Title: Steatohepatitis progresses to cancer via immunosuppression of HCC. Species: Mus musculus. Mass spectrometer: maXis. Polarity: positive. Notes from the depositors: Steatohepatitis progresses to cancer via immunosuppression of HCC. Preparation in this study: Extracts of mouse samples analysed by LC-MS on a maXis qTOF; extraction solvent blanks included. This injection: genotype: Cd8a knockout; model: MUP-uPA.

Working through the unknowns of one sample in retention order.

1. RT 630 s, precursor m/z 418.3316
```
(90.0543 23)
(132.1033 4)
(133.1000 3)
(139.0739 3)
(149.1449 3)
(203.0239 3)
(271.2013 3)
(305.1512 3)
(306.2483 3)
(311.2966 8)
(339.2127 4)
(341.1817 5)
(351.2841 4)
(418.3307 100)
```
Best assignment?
Tentative composition C24H45NNaO3+. This ion alone may not settle the call.

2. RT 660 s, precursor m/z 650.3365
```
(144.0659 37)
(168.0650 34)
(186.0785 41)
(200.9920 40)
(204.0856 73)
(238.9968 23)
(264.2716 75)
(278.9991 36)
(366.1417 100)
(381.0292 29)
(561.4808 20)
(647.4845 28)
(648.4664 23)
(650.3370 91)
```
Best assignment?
Low-mass fragments fit 144.0659 C6H10NO3+.

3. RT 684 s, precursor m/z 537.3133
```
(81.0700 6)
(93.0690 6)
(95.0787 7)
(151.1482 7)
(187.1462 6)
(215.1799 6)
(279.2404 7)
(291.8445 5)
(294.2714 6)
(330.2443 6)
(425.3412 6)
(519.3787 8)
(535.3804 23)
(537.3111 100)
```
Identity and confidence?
Low-mass fragments fit 151.1482 C11H19+, 81.0700 C6H9+.
